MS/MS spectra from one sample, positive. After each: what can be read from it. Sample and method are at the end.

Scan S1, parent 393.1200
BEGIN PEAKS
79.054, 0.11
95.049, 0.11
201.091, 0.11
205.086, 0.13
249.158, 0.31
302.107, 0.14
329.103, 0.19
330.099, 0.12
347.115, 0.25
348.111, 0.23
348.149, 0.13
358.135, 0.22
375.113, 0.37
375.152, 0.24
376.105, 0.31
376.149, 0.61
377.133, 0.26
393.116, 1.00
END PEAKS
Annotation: Mass differences fit CH2O2 to 347.115, CH2O2 + H2O to 329.103. Fragments with one fitting formula: 79.054 C6H7+. No confident formula. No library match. Retention time: 2.8 min.

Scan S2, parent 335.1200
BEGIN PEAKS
83.049, 0.16 <C5H7O+>
99.044, 0.09 <C5H7O2+>
123.081, 0.09
149.060, 0.08
183.116, 0.09 <C14H15+>
201.090, 0.08 <C13H13O2+>
271.104, 0.08 <C16H13F2N2+ loss of CH2O2 + H2O>
273.123, 0.08 <C15H17N2O3+ loss of C2F2>
289.114, 0.23 <C16H15F2N2O+ loss of CH2O2>
290.103, 0.19
291.133, 0.18
303.133, 0.09
317.111, 0.39 <C17H15F2N2O2+ loss of H2O>
317.149, 0.22
318.100, 0.23
318.139, 0.31
319.127, 0.24
335.119, 1.00 <precursor>
END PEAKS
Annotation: Tentative composition C17H17F2N2O3+. Retention time: 2.8 min.

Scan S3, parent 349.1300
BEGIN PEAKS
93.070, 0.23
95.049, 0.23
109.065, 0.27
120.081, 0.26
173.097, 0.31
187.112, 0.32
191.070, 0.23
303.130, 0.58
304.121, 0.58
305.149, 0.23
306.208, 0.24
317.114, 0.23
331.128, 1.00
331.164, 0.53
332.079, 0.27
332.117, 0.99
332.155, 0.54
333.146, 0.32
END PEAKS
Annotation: Mass differences fit C6H8O6 to 173.097. Fragments with one fitting formula: 120.081 C8H10N+, 93.070 C7H9+. Often a marker: 120.081 (phenylalanine immonium); isomers are possible. No confident formula. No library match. Retention time: 2.8 min.

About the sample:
Source given for the study: environmental samples
Acquired on: Q Exactive
Preparation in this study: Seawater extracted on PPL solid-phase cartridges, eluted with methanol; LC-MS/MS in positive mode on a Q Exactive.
Extract: PPL solid-phase extraction
Method: positive mode
Material: seawater dissolved organic matter
Dataset: Marine DOM Hawaii K-Bay Survey
Repository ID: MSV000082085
